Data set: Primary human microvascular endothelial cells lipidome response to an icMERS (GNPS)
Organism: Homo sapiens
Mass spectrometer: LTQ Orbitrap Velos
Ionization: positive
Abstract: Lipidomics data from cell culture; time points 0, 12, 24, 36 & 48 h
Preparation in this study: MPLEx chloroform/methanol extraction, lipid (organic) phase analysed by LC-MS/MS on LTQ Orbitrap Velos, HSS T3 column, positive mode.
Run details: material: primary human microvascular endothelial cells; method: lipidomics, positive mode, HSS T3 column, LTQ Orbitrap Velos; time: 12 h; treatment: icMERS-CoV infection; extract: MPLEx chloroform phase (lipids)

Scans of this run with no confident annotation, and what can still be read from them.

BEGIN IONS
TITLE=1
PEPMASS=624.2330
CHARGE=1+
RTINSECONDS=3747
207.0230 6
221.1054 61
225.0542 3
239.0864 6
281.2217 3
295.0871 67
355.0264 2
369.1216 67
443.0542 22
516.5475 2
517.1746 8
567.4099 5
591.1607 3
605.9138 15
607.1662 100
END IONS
Reads as siloxane background ion. A better scan would help confirm this.

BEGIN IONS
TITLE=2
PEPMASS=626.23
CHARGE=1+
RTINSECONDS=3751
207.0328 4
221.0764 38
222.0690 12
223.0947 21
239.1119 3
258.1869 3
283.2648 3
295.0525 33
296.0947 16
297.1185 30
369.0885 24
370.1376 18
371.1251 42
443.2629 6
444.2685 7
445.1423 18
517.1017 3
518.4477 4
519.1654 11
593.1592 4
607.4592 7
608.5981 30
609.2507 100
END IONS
Reads as siloxane background ion. A better scan would help confirm this.

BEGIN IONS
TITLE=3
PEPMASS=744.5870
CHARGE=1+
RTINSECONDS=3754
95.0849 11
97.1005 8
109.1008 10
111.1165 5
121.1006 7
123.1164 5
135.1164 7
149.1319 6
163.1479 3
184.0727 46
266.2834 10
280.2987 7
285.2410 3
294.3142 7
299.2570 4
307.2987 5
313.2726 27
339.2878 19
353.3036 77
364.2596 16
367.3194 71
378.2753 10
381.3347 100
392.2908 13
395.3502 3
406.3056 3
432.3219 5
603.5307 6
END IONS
Small ions: 149.1319 C11H17+, 135.1164 C10H15+, 121.1006 C9H13+, 109.1008 C8H13+, 97.1005 C7H13+, 95.0849 C7H11+. No formula scored well. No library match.

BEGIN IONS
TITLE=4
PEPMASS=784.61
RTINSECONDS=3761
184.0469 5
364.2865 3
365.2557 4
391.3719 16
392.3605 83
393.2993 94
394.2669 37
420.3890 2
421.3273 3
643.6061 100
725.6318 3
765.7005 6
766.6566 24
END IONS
Ion formula probably C45H85NO7P+. The selected precursor is its M+2 isotope peak.

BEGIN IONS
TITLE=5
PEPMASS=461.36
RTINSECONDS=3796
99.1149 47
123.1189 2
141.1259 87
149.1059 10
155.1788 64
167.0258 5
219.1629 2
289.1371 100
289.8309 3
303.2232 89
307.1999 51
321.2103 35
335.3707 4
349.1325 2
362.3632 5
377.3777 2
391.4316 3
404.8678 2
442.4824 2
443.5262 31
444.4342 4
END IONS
Small ions: 155.1788 C11H23+, 149.1059 C9H13N2+. No formula scored well. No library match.

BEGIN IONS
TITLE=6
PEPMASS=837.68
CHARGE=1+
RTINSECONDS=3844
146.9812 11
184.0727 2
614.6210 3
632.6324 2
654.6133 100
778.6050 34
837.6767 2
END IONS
No formula scored well. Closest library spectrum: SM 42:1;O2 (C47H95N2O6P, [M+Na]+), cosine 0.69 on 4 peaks; too weak to name it.

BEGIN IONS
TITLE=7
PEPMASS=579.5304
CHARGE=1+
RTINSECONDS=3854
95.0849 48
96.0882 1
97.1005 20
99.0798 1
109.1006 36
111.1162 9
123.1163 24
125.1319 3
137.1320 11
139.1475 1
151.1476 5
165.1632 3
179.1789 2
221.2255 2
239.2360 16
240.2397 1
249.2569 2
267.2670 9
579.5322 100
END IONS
Small ions: 165.1632 C12H21+, 151.1476 C11H19+, 137.1320 C10H17+, 125.1319 C9H17+, 123.1163 C9H15+, 111.1162 C8H15+, 109.1006 C8H13+, 97.1005 C7H13+, 95.0849 C7H11+. No formula scored well. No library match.

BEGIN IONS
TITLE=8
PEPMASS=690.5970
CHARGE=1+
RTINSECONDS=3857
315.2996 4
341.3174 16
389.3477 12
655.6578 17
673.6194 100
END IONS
Reads as inorganic or metal-containing ion.

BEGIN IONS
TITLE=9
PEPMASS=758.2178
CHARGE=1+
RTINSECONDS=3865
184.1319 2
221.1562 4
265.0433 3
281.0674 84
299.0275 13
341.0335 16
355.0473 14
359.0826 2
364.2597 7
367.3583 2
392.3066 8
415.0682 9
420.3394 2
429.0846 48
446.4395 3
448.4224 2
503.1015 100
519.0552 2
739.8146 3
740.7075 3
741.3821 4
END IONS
Reads as siloxane background ion. A better scan would help confirm this.

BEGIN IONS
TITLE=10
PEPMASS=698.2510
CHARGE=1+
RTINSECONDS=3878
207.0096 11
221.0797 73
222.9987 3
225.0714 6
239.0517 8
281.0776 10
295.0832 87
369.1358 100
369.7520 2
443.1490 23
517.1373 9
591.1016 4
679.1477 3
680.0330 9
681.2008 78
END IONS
Reads as siloxane background ion. A better scan would help confirm this.

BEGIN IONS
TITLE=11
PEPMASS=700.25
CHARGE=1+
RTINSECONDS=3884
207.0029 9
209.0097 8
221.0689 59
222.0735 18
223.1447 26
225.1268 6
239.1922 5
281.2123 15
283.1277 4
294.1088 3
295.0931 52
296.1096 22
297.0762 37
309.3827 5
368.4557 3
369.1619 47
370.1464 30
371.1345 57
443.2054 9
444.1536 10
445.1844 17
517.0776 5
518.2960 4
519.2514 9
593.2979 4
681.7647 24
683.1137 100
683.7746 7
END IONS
Reads as siloxane background ion. A better scan would help confirm this.

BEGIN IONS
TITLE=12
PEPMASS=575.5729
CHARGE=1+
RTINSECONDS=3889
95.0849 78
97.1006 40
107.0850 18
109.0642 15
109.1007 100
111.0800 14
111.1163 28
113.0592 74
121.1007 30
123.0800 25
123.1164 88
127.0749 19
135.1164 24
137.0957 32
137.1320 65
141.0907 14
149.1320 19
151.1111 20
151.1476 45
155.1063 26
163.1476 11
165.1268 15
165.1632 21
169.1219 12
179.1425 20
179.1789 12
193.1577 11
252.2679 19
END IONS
Small ions: 169.1219 C10H17O2+, 165.1632 C12H21+, 165.1268 C11H17O+, 163.1476 C12H19+, 155.1063 C9H15O2+, 151.1476 C11H19+, 151.1111 C10H15O+, 149.1320 C11H17+, 141.0907 C8H13O2+, 137.1320 C10H17+, 137.0957 C9H13O+, 135.1164 C10H15+, 127.0749 C7H11O2+, 123.1164 C9H15+, 123.0800 C8H11O+, 121.1007 C9H13+, 113.0592 C6H9O2+, 111.1163 C8H15+, 111.0800 C7H11O+, 109.1007 C8H13+, 109.0642 C7H9O+, 107.0850 C8H11+, 97.1006 C7H13+, 95.0849 C7H11+. No formula scored well. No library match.

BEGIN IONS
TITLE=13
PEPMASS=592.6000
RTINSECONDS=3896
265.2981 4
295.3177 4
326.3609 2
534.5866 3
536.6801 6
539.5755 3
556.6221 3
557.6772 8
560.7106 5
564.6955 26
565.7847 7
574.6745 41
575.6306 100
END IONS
Reads as inorganic or metal-containing ion.

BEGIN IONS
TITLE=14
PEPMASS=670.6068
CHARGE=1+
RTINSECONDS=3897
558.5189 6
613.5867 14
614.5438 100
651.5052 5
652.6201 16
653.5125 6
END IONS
Reads as inorganic or metal-containing ion.

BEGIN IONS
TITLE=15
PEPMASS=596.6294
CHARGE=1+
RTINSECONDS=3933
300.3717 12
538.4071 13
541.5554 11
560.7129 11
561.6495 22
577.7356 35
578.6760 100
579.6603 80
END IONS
Reads as inorganic or metal-containing ion.

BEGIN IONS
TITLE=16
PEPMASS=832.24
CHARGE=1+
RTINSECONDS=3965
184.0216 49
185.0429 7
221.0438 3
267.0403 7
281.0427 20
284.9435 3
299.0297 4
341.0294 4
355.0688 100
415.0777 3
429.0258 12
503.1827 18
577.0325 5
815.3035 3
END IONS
Reads as siloxane background ion. A better scan would help confirm this.

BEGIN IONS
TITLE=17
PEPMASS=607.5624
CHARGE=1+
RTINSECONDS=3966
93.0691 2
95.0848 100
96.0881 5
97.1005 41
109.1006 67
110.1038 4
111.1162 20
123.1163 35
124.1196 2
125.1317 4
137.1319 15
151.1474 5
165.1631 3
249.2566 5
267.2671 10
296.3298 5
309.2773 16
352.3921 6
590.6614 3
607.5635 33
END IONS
Small ions: 151.1474 C11H19+, 137.1319 C10H17+, 123.1163 C9H15+, 111.1162 C8H15+, 109.1006 C8H13+, 97.1005 C7H13+, 95.0848 C7H11+. No formula scored well. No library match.

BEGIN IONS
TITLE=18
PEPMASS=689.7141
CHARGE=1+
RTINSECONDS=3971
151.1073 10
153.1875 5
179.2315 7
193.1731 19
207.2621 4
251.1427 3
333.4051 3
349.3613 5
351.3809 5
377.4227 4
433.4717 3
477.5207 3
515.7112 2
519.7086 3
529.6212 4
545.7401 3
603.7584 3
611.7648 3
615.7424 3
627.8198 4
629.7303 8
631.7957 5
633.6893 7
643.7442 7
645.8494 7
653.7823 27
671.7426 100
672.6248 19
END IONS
Reads as inorganic or metal-containing ion.

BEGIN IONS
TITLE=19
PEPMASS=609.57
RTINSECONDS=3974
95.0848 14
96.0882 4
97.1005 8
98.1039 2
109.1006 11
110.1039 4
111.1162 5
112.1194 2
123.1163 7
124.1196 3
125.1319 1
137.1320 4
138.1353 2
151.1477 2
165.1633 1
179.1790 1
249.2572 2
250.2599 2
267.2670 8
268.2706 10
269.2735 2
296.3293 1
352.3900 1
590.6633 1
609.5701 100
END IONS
Ion formula probably C39H75O4+. The selected precursor is its M+2 isotope peak.
